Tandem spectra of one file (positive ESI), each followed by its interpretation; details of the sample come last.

MsmsSpectrum(id="F1", prec_mz=297.2168, charge="1+", peaks=[(195.149,999,"C11H19N2O+"),(279.206,407,"C16H27N2O2+"),(232.928,233),(250.939,137),(178.122,71,"C11H16NO+"),(297.218,69,"C16H29N2O3+ precursor"),(204.933,57)])
Interpretation: Ion C16H29N2O3+, likely [M+H]+ of C16H28N2O3; structure open. Estimated probability 0.75. Retention time: 3.7 min.

MsmsSpectrum(id="F2", prec_mz=556.3620, charge="1+", peaks=[(104.107,999,"C5H14NO+"),(184.073,155,"C5H15NO4P+"),(556.362,123,"C26H55NO9P+ precursor"),(86.096,94,"C5H12N+"),(426.260,48,"C19H41NO7P+"),(538.350,47,"C26H53NO8P+"),(125.000,45,"C2H6O4P+"),(520.339,42,"C26H51NO7P+")])
Interpretation: Tentatively the lipid LPC 18:0;O2 (C26H54NO9P, [M+H]+). Estimated probability 0.76. Retention time: 3.2 min.

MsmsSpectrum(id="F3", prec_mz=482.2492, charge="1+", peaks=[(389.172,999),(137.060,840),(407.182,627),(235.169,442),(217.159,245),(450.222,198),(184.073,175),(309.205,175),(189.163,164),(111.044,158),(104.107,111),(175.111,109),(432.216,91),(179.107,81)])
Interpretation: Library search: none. Formula candidates: C23H36N3O8+ (97% of fragment height). Mass differences fit CH4O to 450.222. By mass alone: 104.107 C5H14NO+. Retention time: 3.4 min.

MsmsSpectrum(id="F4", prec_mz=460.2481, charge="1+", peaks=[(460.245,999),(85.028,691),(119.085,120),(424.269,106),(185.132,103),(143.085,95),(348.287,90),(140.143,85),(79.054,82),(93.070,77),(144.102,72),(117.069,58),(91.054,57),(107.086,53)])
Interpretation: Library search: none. Formula candidates: C29H34NO4+ (86% of fragment height); C21H38N3O6S+ (94% of fragment height). If C29H34NO4+: peaks explained: 185.132 C14H17+, 144.102 C7H14NO2+, 143.085 C11H11+, 140.143 C9H18N+, 119.085 C9H11+, 117.069 C9H9+, 107.086 C8H11+, 93.070 C7H9+, 91.054 C7H7+, 85.028 C4H5O2+, 79.054 C6H7+. Retention time: 3.4 min.

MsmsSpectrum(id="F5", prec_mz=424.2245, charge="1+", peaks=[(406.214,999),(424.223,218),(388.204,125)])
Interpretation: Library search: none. Formula candidates: C24H30N3O4+ (96% of fragment height). Mass differences fit H2O to 406.214, 2 H2O to 388.204. Retention time: 3.1 min.

MsmsSpectrum(id="F6", prec_mz=540.3679, charge="1+", peaks=[(104.107,999,"C5H14NO+"),(184.073,183,"C5H15NO4P+"),(522.356,160,"C26H53NO7P+"),(540.368,137,"C26H55NO8P+ precursor"),(86.096,107,"C5H12N+"),(125.000,41,"C2H6O4P+")])
Interpretation: Tentatively the lipid LPC 18:0;O (C26H54NO8P, [M+H]+). Estimated probability 0.81. Retention time: 3.6 min.

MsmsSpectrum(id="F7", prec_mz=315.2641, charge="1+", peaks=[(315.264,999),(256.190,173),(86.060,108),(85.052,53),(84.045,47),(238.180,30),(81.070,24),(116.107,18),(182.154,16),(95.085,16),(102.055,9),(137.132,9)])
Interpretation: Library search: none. Formula candidates: C17H35N2O3+ (100% of fragment height). The first would be C17H34N2O3 as [M+H]+. If C17H35N2O3+: peaks explained: 256.190 C14H26NO3+, 238.180 C14H24NO2+, 182.154 C11H20NO+, 137.132 C10H17+, 116.107 C6H14NO+, 102.055 C4H8NO2+, 95.085 C7H11+, 86.060 C4H8NO+, 84.045 C4H6NO+, 81.070 C6H9+. Mass differences fit C3H9N to 256.190. Retention time: 3.3 min.

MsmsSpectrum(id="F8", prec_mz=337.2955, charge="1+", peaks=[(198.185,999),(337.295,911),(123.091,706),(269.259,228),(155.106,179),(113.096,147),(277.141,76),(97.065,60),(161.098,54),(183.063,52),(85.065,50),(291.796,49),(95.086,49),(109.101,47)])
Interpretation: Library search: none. Formula candidates: C19H37N4O+ (66% of fragment height). By mass alone: 123.091 C7H11N2+, 113.096 C7H13O+. Retention time: 3.6 min.

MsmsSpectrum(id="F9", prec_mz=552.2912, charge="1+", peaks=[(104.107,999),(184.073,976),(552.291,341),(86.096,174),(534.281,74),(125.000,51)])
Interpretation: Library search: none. Formula candidates: C30H43NNaO7+ (94% of fragment height). By mass alone: 104.107 C5H14NO+, 86.096 C5H12N+. Retention time: 3.4 min.

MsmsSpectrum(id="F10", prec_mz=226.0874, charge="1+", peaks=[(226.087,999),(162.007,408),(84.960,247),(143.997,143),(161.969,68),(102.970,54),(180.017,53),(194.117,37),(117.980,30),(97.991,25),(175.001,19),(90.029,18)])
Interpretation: Ion formula C9H17NNaO2S+; adduct and structure open. Another ion of the same compound would help confirm this. Retention time: 3.2 min.

MsmsSpectrum(id="F11", prec_mz=372.2378, charge="1+", peaks=[(155.106,999,"C9H15O2+"),(113.096,203,"C7H13O+"),(95.085,102,"C7H11+"),(97.065,95,"C6H9O+"),(85.028,52,"C4H5O2+")])
Interpretation: Best ion formula, uncertain: C19H34NO6+. Estimated probability 0.57. Retention time: 3.6 min.

MsmsSpectrum(id="F12", prec_mz=421.2411, charge="1+", peaks=[(177.088,999,"C7H9N6+"),(207.099,754,"C8H11N6O+"),(283.151,349,"C10H23N2O7+"),(253.141,62,"C9H21N2O6+"),(301.162,60,"C11H21N6O4+"),(329.193,58,"C13H25N6O4+")])
Interpretation: [M+H]+ of C16H32N6O7, probably COCOCN(COC)c1nc(N(COC)COC)nc(N(COC)COC)n1. Class: Organonitrogen compounds. Estimated probability 0.76. Retention time: 3.6 min.
Ranked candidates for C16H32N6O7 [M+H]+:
- COCOCN(COC)c1nc(N(COC)COC)nc(N(COC)COC)n1 0.76
- none of these 0.24

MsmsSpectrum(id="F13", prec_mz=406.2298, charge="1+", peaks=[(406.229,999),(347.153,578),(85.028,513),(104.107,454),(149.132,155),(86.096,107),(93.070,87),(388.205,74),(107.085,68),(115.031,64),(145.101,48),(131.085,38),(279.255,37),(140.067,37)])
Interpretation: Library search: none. No formula scored well. By mass alone: 149.132 C11H17+, 145.101 C11H13+, 131.085 C10H11+, 107.085 C8H11+, 104.107 C5H14NO+, 93.070 C7H9+, 86.096 C5H12N+, 85.028 C4H5O2+. Retention time: 3.5 min.

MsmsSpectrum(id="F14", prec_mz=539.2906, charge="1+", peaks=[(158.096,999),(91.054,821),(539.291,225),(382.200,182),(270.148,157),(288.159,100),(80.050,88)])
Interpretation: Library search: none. Formula candidates: C34H39N2O4+ (79% of fragment height). By mass alone: 158.096 C11H12N+, 91.054 C7H7+, 80.050 C5H6N+. Retention time: 3.2 min.

MsmsSpectrum(id="F15", prec_mz=538.3525, charge="1+", peaks=[(104.107,999,"C5H14NO+"),(184.073,165,"C5H15NO4P+"),(538.353,156,"C26H53NO8P+ precursor"),(86.097,104,"C5H12N+"),(520.340,74,"C26H51NO7P+")])
Interpretation: Likely the lipid LPC 18:1;O (C26H52NO8P, [M+H]+). Estimated probability 0.89. Retention time: 3.7 min.

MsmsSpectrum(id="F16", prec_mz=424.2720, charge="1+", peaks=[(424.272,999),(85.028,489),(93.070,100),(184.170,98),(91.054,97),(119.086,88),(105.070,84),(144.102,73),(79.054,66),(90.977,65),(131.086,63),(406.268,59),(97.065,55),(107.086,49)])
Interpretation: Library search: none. No formula scored well. By mass alone: 144.102 C7H14NO2+, 131.086 C10H11+, 119.086 C9H11+, 107.086 C8H11+, 105.070 C8H9+, 93.070 C7H9+, 91.054 C7H7+, 85.028 C4H5O2+, 79.054 C6H7+. Retention time: 3.2 min.

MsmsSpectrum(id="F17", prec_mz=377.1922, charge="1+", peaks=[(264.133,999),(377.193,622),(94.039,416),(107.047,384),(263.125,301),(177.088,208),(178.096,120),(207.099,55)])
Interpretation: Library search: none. Formula candidates: C19H30NaO6+ (82% of fragment height). Retention time: 3.6 min.

MsmsSpectrum(id="F18", prec_mz=477.4054, charge="1+", peaks=[(308.258,999,"C19H34NO2+"),(477.405,777,"C29H53N2O3+ precursor"),(224.201,298,"C14H26NO+"),(156.138,167,"C9H18NO+"),(83.086,152,"C6H11+"),(140.143,143,"C9H18N+"),(191.179,101,"C14H23+"),(109.101,98,"C8H13+"),(154.122,84,"C9H16NO+"),(219.175,80,"C15H23O+"),(155.106,67,"C9H15O2+"),(95.085,61,"C7H11+"),(135.116,58,"C10H15+"),(121.101,41,"C9H13+")])
Interpretation: Best ion formula, uncertain: C29H53N2O3+. Estimated probability 0.83. Retention time: 3.3 min.

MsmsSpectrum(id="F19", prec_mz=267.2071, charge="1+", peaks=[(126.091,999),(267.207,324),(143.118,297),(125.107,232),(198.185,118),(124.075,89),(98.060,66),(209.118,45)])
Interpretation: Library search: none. Formula candidates: C15H27N2O2+ (84% of fragment height). By mass alone: 125.107 C7H13N2+, 98.060 C5H8NO+. Retention time: 3.4 min.

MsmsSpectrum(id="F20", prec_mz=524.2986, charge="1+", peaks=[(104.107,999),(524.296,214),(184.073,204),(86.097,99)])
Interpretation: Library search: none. Formula candidates: C24H47NO9P+ (94% of fragment height); C29H43NNaO6+ (100% of fragment height). The first would be C24H46NO9P as [M+H]+. If C24H47NO9P+: fragment formulas: 184.073 C5H15NO4P+, 104.107 C5H14NO+, 86.097 C5H12N+. Retention time: 3.4 min.

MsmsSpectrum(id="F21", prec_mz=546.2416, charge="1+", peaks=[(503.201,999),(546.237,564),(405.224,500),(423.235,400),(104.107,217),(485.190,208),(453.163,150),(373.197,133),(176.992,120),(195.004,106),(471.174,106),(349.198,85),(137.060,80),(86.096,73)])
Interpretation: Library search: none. No formula scored well. Mass differences fit C2H8NO4P to 405.224. By mass alone: 104.107 C5H14NO+, 86.096 C5H12N+. Retention time: 3.7 min.

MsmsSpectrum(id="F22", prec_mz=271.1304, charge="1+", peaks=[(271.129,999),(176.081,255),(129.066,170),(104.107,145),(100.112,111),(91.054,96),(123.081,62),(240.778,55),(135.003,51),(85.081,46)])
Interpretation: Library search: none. No formula scored well. By mass alone: 123.081 C8H11O+, 104.107 C5H14NO+, 100.112 C6H14N+, 91.054 C7H7+. Retention time: 3.3 min.

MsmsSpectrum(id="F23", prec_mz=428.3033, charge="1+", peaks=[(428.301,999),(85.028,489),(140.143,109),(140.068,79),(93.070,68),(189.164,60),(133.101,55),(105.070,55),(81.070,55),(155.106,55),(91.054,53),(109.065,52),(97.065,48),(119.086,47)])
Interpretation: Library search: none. No formula scored well. By mass alone: 140.143 C9H18N+, 133.101 C10H13+, 119.086 C9H11+, 105.070 C8H9+, 93.070 C7H9+, 91.054 C7H7+, 85.028 C4H5O2+, 81.070 C6H9+. Retention time: 3.6 min.

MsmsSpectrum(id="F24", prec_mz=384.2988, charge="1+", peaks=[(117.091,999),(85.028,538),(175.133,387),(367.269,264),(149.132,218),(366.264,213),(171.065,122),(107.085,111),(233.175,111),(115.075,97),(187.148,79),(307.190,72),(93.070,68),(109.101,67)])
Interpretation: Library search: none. No formula scored well. By mass alone: 149.132 C11H17+, 109.101 C8H13+, 107.085 C8H11+, 93.070 C7H9+, 85.028 C4H5O2+. Retention time: 3.2 min.

MsmsSpectrum(id="F25", prec_mz=269.2223, charge="1+", peaks=[(126.091,999,"C7H12NO+"),(143.118,349,"C7H15N2O+"),(125.107,297,"C7H13N2+"),(269.222,264,"C15H29N2O2+ precursor"),(98.060,54,"C5H8NO+")])
Interpretation: Ion C15H29N2O2+, likely [M+H]+ of C15H28N2O2; structure open. Estimated probability 0.90. Retention time: 3.6 min.
Ranked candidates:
- N-[3-(2-oxopyrrolidin-1-yl)propyl]octanamide, CCCCCCCC(=O)NCCCN1CCCC1=O as [M+H]+ 0.35
- CCCCCCCC(=O)NC(CCCCCN)C(=O)O as [M+H-H2O]+ (in silico) 0.04
- none of these 0.61

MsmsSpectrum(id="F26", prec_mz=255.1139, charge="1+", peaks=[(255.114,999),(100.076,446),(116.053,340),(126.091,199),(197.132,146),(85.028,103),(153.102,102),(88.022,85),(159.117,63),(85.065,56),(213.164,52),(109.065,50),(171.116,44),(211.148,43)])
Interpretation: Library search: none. No formula scored well. By mass alone: 159.117 C12H15+, 85.065 C5H9O+, 85.028 C4H5O2+. Retention time: 3.6 min.

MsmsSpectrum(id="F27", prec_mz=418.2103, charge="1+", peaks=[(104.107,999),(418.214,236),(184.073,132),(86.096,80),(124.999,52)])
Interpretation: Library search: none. No formula scored well. By mass alone: 104.107 C5H14NO+, 86.096 C5H12N+. Retention time: 3.4 min.

MsmsSpectrum(id="F28", prec_mz=379.2581, charge="1+", peaks=[(379.258,999,"C21H35N2O4+ precursor"),(361.248,689,"C21H33N2O3+"),(266.149,103),(139.123,72,"C8H15N2+"),(95.085,55,"C7H11+"),(94.039,49),(93.070,44,"C7H9+"),(109.101,35,"C8H13+"),(121.101,30,"C9H13+"),(112.112,28,"C7H14N+")])
Interpretation: Best ion formula, uncertain: C21H35N2O4+. Estimated probability 0.79. Retention time: 3.5 min.
Ranked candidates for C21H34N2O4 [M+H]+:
- 1,9-bis(7-oxoazepan-2-yl)nonane-1,9-dione, O=C1CCCCC(C(=O)CCCCCCCC(=O)C2CCCCC(=O)N2)N1 0.14
- CC(=O)N1CCC(C(=O)NCC2C=C(C)C(CC(=O)O)CC2C(C)C)CC1 0.07
- CC(C)(O)c1cccc(CC(N)C(O)CC(C(=O)NO)C2CCCCC2)c1 0.06
- none of these 0.73

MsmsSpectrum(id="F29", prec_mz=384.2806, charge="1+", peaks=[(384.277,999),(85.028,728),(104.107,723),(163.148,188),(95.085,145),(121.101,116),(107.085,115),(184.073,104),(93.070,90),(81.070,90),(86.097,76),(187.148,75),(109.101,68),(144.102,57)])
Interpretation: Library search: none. No formula scored well. By mass alone: 163.148 C12H19+, 144.102 C7H14NO2+, 121.101 C9H13+, 109.101 C8H13+, 107.085 C8H11+, 104.107 C5H14NO+, 95.085 C7H11+, 93.070 C7H9+, 86.097 C5H12N+, 85.028 C4H5O2+, 81.070 C6H9+. Retention time: 3.5 min.

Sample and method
Source: Tunicata
Mass spectrometer: Q Exactive
Preparation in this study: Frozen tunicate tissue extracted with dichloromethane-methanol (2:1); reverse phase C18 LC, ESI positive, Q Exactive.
Sample: strain: Didemnum sp 006 RSA SPN Brightorangecrust; material: tunicate tissue; method: C18 reverse phase, ESI positive, Q Exactive; extract: dichloromethane-methanol (2:1)
Project: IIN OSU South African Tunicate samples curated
